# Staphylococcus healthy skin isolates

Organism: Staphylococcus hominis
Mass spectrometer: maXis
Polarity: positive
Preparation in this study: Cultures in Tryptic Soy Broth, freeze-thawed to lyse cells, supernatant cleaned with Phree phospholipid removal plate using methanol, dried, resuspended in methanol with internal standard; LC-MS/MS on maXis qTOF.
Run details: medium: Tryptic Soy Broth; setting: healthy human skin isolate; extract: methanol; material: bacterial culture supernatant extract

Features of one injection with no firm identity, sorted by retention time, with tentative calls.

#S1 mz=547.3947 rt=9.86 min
547.390|5 435.273|6[C25H39O6+] 324.138|4 323.151|35[C17H23O6+] 306.142|17 305.138|100[C17H21O5+] 267.128|5 194.015|7 193.011|48[C9H5O5+] 113.130|14
Assignment: Ion C33H55O6+, likely [M+H]+ of C33H54O6; structure open.
Candidates for C33H54O6 [M+H]+, with the chance of each: 0.30 Tris(2-ethylhexyl)trimellitate, CCCCC(CC)COC(=O)c1ccc(C(=O)OCC(CC)CCCC)c(C(=O)OCC(CC)CCCC)c1; 0.15 trioctyl benzene-1,2,4-tricarboxylate, CCCCCCCCOC(=O)c1ccc(C(=O)OCCCCCCCC)c(C(=O)OCCCCCCCC)c1; 0.14 tris(6-methylheptyl) benzene-1,2,4-tricarboxylate, CC(C)CCCCCOC(=O)c1ccc(C(=O)OCCCCCC(C)C)c(C(=O)OCCCCCC(C)C)c1; 0.41 something else

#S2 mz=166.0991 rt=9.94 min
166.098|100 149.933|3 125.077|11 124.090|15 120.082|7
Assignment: Ion formula probably C8H12N3O+. A better scan would help confirm this.

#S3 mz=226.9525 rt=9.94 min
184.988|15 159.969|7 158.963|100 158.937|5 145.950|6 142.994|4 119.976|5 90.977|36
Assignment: Reads as salt cluster ion (C3HO4F3Na3+). A better scan would help confirm this.

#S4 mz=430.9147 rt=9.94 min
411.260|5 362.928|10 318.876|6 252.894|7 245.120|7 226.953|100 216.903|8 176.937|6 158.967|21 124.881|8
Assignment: Reads as inorganic or metal-containing ion.

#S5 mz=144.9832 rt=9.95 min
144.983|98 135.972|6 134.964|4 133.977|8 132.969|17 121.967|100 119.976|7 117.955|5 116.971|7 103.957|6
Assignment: Reads as inorganic or metal-containing ion.

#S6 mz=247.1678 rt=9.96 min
247.168|62[C16H23O2+ precursor] 235.906|11 189.114|29 162.109|11 155.078|7 145.903|9 142.931|9 125.095|13[C8H13O+] 125.070|14 124.087|100
Assignment: Ion formula probably C16H23O2+.

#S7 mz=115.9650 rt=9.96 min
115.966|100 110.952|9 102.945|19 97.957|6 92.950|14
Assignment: Reads as inorganic or metal-containing ion. A better scan would help confirm this.

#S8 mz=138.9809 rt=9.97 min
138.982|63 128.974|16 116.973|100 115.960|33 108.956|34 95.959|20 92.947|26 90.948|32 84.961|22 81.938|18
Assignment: Reads as inorganic or metal-containing ion. A better scan would help confirm this.

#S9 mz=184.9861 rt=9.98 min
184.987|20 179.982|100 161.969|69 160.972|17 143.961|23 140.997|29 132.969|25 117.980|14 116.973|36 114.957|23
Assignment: Reads as inorganic or metal-containing ion.

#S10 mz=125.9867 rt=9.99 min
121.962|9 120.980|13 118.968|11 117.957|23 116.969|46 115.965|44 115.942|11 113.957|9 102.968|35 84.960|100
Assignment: Reads as inorganic or metal-containing ion.

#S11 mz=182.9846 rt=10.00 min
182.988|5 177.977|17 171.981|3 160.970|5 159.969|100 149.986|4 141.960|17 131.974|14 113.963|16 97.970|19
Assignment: Reads as inorganic or metal-containing ion.

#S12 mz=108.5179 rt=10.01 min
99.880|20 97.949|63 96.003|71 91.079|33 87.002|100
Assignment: Reads as inorganic or metal-containing ion. A better scan would help confirm this.

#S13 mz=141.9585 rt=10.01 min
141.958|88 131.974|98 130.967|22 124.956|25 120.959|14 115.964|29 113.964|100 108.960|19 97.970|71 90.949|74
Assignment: Reads as inorganic or metal-containing ion.
